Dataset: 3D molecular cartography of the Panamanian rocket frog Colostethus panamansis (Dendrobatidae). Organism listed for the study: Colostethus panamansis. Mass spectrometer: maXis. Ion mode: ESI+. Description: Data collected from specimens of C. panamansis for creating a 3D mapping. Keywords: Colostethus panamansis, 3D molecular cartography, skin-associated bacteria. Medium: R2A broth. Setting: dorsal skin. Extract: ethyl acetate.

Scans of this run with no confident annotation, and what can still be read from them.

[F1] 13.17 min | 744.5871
> 50 %: 133.0852 [C6H13O3+]	177.1126 [C8H17O4+] | 15–50 %: 727.5488 [C38H79O12+ (NH3 lost)] | ≤ 15 %: 155.1777 [C11H23+]	178.1105	181.2013	183.2105 [C13H27+]	219.1245 [C10H19O5+]	221.1404	225.2608	237.1503 [C14H21O3+]	265.1633 [C12H25O6+]	269.2805	283.1743 [C12H27O7+]	309.2784 [C20H37O2+]	313.3125 [C20H41O2+]	314.3181	327.1894	337.1085	339.1504	353.2159 [C16H33O8+]	357.3361 [C22H45O3+]	365.1373	365.2094	397.2377	463.4006 [C26H55O6+]	503.3091 [C22H47O12+]	504.3094	683.4670	683.5212	687.5015	728.5550	741.4470	741.5065	741.5872	742.5014
Which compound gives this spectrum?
Tentatively CCCCCCCCCCCCCCCCOCCOCCOCCOCCOCCOCCOCCOCCOCCOCCOCCO or a related isomer (C38H78O12, [M+NH4]+). Confidence 0.51.
Chance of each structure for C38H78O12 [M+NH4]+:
- 43% CCCCCCCCCCCCCCCCOCCOCCOCCOCCOCCOCCOCCOCCOCCOCCOCCO
- 57% something else

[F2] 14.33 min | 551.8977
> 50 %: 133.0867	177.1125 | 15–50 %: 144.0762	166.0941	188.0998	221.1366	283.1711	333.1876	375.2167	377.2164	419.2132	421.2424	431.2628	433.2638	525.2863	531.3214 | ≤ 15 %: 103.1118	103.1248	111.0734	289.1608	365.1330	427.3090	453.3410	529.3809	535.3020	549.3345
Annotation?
Small ions: 103.1248 C5H15N2+, 103.1118 C6H15O+. Formula: undetermined. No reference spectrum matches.

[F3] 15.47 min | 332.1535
> 50 %: 149.0607 [C9H9O2+] | 15–50 %: 105.0346 [C7H5O+] | ≤ 15 %: 150.0666
What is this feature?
Likely Diethylene glycol dibenzoate, O=C(OCCOCCOC(=O)c1ccccc1)c1ccccc1 or a close isomer (C18H18O5, [M+NH4]+). Confidence 0.88.
Chance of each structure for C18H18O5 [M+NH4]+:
- 48% Diethylene glycol dibenzoate, O=C(OCCOCCOC(=O)c1ccccc1)c1ccccc1
- 52% something else

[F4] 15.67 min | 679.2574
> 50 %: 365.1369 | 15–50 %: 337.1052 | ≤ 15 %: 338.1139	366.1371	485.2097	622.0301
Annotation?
Tentative formulas, best first: C40H39O10+ (score 0.15, explains 70%). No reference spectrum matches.

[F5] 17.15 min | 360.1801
> 50 %: 105.0332 [C7H5O+]	163.0768 [C10H11O2+] | 15–50 %: 164.0789 | ≤ 15 %: 106.0350	149.0549	163.0484	164.0448	200.9906	261.8723	316.9665	322.0552	349.2123
Annotation?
Best ion formula, uncertain: C20H26NO5+. This ion alone may not settle the call. Confidence 0.71.

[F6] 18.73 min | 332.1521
> 50 %: 149.0597 [C9H9O2+ (*CCOC(=O)c1ccccc1)] | 15–50 %: 105.0348 [C7H5O+ benzoyl] | ≤ 15 %: 150.0624	167.1153
Which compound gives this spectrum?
Likely Diethylene glycol dibenzoate, O=C(OCCOCCOC(=O)c1ccccc1)c1ccccc1 (C18H18O5, [M+NH4]+). This scan alone may not settle the call. Confidence 0.83.
Chance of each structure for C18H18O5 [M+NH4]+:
- 83% Diethylene glycol dibenzoate, O=C(OCCOCCOC(=O)c1ccccc1)c1ccccc1
- 17% something else

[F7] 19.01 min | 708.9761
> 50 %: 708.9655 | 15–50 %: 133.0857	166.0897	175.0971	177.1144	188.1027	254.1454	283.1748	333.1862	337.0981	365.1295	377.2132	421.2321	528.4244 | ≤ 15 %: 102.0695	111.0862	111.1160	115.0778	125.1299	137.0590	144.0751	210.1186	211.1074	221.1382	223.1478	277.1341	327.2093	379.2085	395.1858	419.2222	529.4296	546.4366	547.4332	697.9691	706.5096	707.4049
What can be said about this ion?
Small ions: 144.0751 C5H10N3O2+, 111.1160 C8H15+. Formula: undetermined. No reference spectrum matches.

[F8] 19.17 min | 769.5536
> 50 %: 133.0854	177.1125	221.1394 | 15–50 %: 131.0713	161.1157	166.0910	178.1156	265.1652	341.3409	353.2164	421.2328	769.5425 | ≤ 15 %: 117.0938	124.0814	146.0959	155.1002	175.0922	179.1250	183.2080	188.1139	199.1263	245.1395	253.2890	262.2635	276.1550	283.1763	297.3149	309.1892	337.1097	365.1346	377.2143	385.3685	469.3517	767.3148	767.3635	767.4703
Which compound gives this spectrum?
Formula: undetermined. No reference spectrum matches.

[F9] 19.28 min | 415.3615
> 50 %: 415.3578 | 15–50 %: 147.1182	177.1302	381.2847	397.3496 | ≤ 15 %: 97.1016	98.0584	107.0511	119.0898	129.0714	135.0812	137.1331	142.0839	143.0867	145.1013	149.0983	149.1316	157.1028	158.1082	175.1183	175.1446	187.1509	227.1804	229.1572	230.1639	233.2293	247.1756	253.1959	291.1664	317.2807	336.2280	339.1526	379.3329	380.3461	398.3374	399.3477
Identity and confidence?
Best ion formula, uncertain: C28H47O2+. This scan alone may not settle the call.
